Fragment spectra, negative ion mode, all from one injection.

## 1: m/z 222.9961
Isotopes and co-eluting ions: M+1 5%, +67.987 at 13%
s > 50 %: 111.018 [C4H3N2O2- loss of C2HNaO4] / 155.008 [C5H3N2O4- loss of CHNaO2]
Interpretation: Likely formula C5H4N2O4 ([M-H+HCOONa]-, ion C6H4N2NaO6-). Another ion of the same compound would help confirm this. Eluted at 7.5 min. Collision energy 30.

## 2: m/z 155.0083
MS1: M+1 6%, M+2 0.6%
s > 50 %: 111.018 [C4H3N2O2- loss of CO2]
Interpretation: Tentatively Orotic acid, O=C(O)c1cc(O)nc(O)n1 (C5H4N2O4, [M-H]-). A better scan would help confirm this. Eluted at 7.6 min. Collision energy 30.
Structure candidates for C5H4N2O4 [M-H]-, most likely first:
- Orotic acid, O=C(O)c1cc(O)nc(O)n1 (0.53)
- none of these (0.47)

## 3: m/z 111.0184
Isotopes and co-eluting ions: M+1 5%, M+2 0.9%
s > 50 %: 111.018 [C4H3N2O2- (precursor)] | w ≤ 15 %: 64.931 / 67.028 [C3H3N2- loss of CO2] / 68.012 [C3H2NO- loss of HNCO] / 91.937
Interpretation: Tentative composition C4H3N2O2-. Eluted at 7.6 min. Collision energy 30.
Structure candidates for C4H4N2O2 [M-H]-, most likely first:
- Uracil, O=c1cc[nH]c(=O)[nH]1 (0.32)
- none of these (0.68)

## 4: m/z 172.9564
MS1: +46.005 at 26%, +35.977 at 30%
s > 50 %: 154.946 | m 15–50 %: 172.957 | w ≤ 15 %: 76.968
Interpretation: Reads as inorganic or metal-containing ion. A better scan would help confirm this. Eluted at 7.8 min. Collision energy 30.

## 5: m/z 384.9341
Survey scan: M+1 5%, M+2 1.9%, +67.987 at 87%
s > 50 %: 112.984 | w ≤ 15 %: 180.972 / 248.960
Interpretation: Likely salt cluster ion: C6O6F9Na2-. Eluted at 7.8 min. Collision energy 30.

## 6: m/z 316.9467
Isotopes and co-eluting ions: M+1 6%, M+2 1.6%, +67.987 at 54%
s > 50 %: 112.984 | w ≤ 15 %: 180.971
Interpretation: Likely salt cluster ion: C5HO6F6Na2-. Eluted at 7.8 min. Collision energy 30.

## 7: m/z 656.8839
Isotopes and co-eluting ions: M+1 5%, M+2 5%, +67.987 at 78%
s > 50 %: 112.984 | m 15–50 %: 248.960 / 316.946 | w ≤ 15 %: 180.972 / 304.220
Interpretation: Reads as inorganic or metal-containing ion. Eluted at 7.9 min. Collision energy 30.

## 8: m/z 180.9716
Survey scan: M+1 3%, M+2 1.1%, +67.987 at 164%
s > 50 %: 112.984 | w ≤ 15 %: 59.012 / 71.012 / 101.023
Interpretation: Formula candidates: C3H5N2O3S2- 0.21. Eluted at 7.9 min. Collision energy 30.

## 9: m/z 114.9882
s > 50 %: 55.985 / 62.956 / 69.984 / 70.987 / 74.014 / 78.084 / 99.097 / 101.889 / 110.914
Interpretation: Reads as inorganic or metal-containing ion. Eluted at 7.9 min. Collision energy 30.

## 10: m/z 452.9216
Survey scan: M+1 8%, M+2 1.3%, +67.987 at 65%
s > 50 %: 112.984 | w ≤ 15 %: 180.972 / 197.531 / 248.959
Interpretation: Reads as inorganic or metal-containing ion. Eluted at 7.9 min. Collision energy 30.

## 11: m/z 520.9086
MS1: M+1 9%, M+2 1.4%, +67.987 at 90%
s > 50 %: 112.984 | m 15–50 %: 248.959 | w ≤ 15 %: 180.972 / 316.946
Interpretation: Reads as inorganic or metal-containing ion. Eluted at 7.9 min. Collision energy 30.

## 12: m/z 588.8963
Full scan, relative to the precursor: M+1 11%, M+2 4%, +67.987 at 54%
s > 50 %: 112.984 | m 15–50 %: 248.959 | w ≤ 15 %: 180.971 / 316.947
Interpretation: Reads as inorganic or metal-containing ion. Eluted at 8.0 min. Collision energy 30.

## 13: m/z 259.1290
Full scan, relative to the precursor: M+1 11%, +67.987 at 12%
s > 50 %: 128.034 [C5H6NO3- loss of C6H13NO2] / 130.086 [C6H12NO2- loss of C5H7NO3] / 215.139 [C10H19N2O3- loss of CO2] / 259.129 [C11H19N2O5- (precursor)] | m 15–50 %: 102.055 [C4H8NO2- loss of C7H11NO3] / 129.102 [C6H13N2O- loss of C5H6O4] / 171.149 [C9H19N2O- loss of C2O4] / 191.055 / 241.119 [C11H17N2O4- loss of H2O] | w ≤ 15 %: 197.129 [C10H17N2O2- loss of CH2O3]
Interpretation: Tentatively Leu-Glu, CC(C)CC(N)C(=O)NC(CCC(=O)O)C(=O)O or a related isomer (C11H20N2O5, [M-H]-). Likely class: Carboxylic acids and derivatives. Eluted at 8.0 min. Collision energy 30.
Structure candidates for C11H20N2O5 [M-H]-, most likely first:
- Leu-Glu, CC(C)CC(N)C(=O)NC(CCC(=O)O)C(=O)O (0.10)
- Isoleucylglutamate, CCC(C)C(N)C(=O)NC(CCC(=O)O)C(=O)O (0.07)
- none of these (0.83)

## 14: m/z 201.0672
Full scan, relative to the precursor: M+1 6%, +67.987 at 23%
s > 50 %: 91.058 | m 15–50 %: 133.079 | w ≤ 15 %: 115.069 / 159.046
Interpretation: Formula candidates: C8H13N2O2S- 0.13. Eluted at 8.2 min. Collision energy 30.

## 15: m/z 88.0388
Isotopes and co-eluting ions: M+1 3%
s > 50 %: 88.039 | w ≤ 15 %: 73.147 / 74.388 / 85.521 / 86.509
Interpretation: Tentative composition C3H6NO2-. May be an in-source fragment. Eluted at 8.2 min. Collision energy 30.

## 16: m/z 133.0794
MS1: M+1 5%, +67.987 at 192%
s > 50 %: 91.058 [C4H11S- loss of CH2N2] | m 15–50 %: 88.917 | w ≤ 15 %: 102.030
Interpretation: Tentative composition C5H13N2S-. Eluted at 8.2 min. Collision energy 30.
Structure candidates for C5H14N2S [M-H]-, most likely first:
- NCCCNCCS (0.10)
- none of these (0.90)

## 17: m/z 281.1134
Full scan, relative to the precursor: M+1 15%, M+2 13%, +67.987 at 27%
s > 50 %: 237.087 [C11H13N2O4- loss of C2H4O] | m 15–50 %: 74.023 [C2H4NO2-] / 85.039 [C3H5N2O- loss of C10H12O4] / 107.049 [C7H7O- loss of C6H10N2O4] / 281.113 [C13H17N2O5- (precursor)] | w ≤ 15 %: 131.045 [C4H7N2O3- loss of C9H10O2] / 176.071 [C10H10NO2- loss of C3H7NO3] / 193.097 [C10H13N2O2- loss of C3H4O3] / 219.076
Interpretation: [M-H]- of C13H18N2O5; probably tyrosylthreonine, CC(O)C(NC(=O)C(N)Cc1ccc(O)cc1)C(=O)O or a near isomer. Likely class: Carboxylic acids and derivatives. Eluted at 8.2 min. Collision energy 30.
Structure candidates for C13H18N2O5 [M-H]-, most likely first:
- tyrosylthreonine, CC(O)C(NC(=O)C(N)Cc1ccc(O)cc1)C(=O)O (0.78)
- none of these (0.22)

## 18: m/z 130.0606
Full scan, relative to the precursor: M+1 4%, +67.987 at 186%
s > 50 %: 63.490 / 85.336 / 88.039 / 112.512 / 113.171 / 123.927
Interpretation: The ion is C4H8N3O2-. May be an in-source fragment. Much of the strong signal is not assigned to this ion. Eluted at 8.2 min. Collision energy 30.

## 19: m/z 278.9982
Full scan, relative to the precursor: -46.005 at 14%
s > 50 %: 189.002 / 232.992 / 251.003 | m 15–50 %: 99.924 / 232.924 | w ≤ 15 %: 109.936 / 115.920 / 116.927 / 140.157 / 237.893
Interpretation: Likely iron adduct ion: FeC8H15O5S-. Eluted at 8.2 min. Collision energy 30.

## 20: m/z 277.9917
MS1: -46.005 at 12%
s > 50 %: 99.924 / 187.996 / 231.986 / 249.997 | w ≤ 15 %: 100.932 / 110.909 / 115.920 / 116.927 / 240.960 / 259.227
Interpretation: Neutral losses: CO to 249.997, CH2O2 to 231.986. Eluted at 8.2 min. Collision energy 30.

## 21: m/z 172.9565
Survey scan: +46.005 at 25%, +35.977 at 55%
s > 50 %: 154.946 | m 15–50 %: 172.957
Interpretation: Reads as inorganic or metal-containing ion. A better scan would help confirm this. Eluted at 8.3 min. Collision energy 30.

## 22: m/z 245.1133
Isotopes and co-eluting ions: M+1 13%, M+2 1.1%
s > 50 %: 116.070 [C5H10NO2- loss of C5H7NO3] | m 15–50 %: 183.112 [C9H15N2O2- loss of CH2O3] / 227.103 [C10H15N2O4- loss of H2O] / 245.113 [C10H17N2O5- (precursor)] | w ≤ 15 %: 128.034 [C5H6NO3- loss of C5H11NO2] / 130.086 [C6H12NO2- loss of C4H5NO3] / 134.861 / 157.133 [C8H17N2O- loss of C2O4] / 168.955 / 239.878
Interpretation: Tentatively Val-Glu, CC(C)C(N)C(=O)NC(CCC(=O)O)C(=O)O or a related isomer (C10H18N2O5, [M-H]-). Eluted at 8.3 min. Collision energy 30.
Structure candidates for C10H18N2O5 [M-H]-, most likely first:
- Val-Glu, CC(C)C(N)C(=O)NC(CCC(=O)O)C(=O)O (0.55)
- none of these (0.45)

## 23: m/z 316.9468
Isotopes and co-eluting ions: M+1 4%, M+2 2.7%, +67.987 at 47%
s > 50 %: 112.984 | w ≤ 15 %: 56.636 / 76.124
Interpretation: Likely salt cluster ion: C5H5O10Na4-. A better scan would help confirm this. Eluted at 8.3 min. Collision energy 30.

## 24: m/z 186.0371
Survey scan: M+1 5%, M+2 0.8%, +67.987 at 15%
s > 50 %: 118.049 [C4H8NO3- loss of CHNaO2] | m 15–50 %: 72.008 / 74.023 [C2H4NO2- loss of C3H5NaO3]
Interpretation: Likely formula C4H9NO3 ([M-H+HCOONa]-, ion C5H9NNaO5-). Another ion of the same compound would help confirm this. Eluted at 8.4 min. Collision energy 30.

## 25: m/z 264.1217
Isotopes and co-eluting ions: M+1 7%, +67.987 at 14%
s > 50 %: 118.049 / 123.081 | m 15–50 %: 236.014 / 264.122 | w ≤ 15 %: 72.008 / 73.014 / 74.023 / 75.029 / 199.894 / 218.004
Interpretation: Formula candidates: C14H18NO4- 0.94. Top candidate: [M-H]- of C14H19NO4. Assuming C14H18NO4-: fragment formulas: 123.081 C8H11O-, 118.049 C4H8NO3-, 74.023 C2H4NO2-, 72.008 C2H2NO2-. Eluted at 8.4 min. Collision energy 30.

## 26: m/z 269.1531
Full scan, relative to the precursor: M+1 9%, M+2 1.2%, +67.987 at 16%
s > 50 %: 123.081 [C8H11O- loss of C10H10O] | m 15–50 %: 269.153 [C18H21O2- (precursor)] | w ≤ 15 %: 73.014 / 75.029
Interpretation: Tentative composition C18H21O2-. Eluted at 8.4 min. Collision energy 30.

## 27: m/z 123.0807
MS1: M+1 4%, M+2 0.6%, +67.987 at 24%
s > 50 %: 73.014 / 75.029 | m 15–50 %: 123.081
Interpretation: Tentative composition C8H11O-. A better scan would help confirm this. Much of the strong signal is not assigned to this ion. Eluted at 8.4 min. Collision energy 30.

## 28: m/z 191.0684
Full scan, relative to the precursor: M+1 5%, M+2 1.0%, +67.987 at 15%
s > 50 %: 123.081 [C8H11O- loss of CHNaO2] | w ≤ 15 %: 73.014 / 75.029 / 102.947
Interpretation: Tentative composition C9H12NaO3-. Another ion of the same compound would help confirm this. Eluted at 8.4 min. Collision energy 30.

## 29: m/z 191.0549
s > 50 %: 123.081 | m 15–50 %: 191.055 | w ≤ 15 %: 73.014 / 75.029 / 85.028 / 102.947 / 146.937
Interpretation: The ion is C7H11O6-. A better scan would help confirm this. Much of the strong signal is not assigned to this ion. The spectrum may be mixed. Eluted at 8.5 min. Collision energy 30.

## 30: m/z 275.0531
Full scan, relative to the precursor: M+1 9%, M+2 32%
s > 50 %: 59.012 [C2H3O2-] / 71.012 [C3H3O2-] / 89.023 [C3H5O3- loss of C5H11ClO5] / 101.023 [C4H5O3- loss of C4H11ClO5] / 149.044 [C5H9O5- loss of C3H7ClO3] | m 15–50 %: 131.033 [C5H7O4- loss of C3H9ClO4] / 239.075 [C8H15O8- loss of HCl] | w ≤ 15 %: 179.013 / 228.182 / 253.260
Interpretation: Tentative composition C8H16ClO8-. Eluted at 8.6 min. Collision energy 30.
Structure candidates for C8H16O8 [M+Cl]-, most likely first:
- OCC(O)C(O)C1OC(O)(CO)C(O)C1O (0.30)
- OCC(O)C1OC(O)C(O)(CO)C(O)C1O (0.04)
- glycero-galacto-Octulose, OCC(O)C1OC(O)(CO)C(O)C(O)C1O (0.03)
- none of these (0.63)

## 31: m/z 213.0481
s > 50 %: 145.060 [C5H9N2O3- loss of CHNaO2] | w ≤ 15 %: 63.961 / 64.969 / 127.050 [C5H7N2O2- loss of CH3NaO3] / 128.034 / 147.099 / 149.115 / 197.990 / 198.933
Interpretation: Likely formula C5H10N2O3 ([M-H+HCOONa]-, ion C6H10N2NaO5-). Another ion of the same compound would help confirm this. The spectrum may be mixed. Eluted at 8.7 min. Collision energy 30.

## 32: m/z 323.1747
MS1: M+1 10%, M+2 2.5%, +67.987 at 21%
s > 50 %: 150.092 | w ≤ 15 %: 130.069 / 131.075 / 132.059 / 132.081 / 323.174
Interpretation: Formula candidates: C17H27N2O2S- 0.17. Eluted at 8.7 min. Collision energy 30.

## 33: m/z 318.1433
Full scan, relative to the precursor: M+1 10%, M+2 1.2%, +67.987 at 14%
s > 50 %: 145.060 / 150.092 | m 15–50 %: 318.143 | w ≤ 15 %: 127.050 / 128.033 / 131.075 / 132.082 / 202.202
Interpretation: Formula candidates: C16H20N3O4- 0.78. Top candidate: [M-H]- of C16H21N3O4. Assuming C16H20N3O4-: assigned ions: 150.092 C9H12NO-, 145.060 C5H9N2O3-, 128.033 C5H6NO3-, 127.050 C5H7N2O2-. Eluted at 8.7 min. Collision energy 30.

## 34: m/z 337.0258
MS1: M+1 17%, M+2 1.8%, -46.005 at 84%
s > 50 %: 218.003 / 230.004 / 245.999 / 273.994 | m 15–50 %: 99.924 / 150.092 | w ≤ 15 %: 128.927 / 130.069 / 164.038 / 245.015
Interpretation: Formula candidates: C10H14N2O7PS- 0.16. Eluted at 8.7 min. Collision energy 30.

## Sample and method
Organism: Homo sapiens
Acquired on: Thermo Q Exactive Plus Orbitrap
Preparation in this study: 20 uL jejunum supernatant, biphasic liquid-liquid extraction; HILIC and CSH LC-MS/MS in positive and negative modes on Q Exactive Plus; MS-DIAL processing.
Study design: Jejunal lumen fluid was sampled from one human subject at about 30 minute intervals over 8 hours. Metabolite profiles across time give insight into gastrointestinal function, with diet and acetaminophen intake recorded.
Sample: method: HILIC, negative mode; time: time point 19; material: jejunum lumen supernatant; factor: Time point 19
Dataset: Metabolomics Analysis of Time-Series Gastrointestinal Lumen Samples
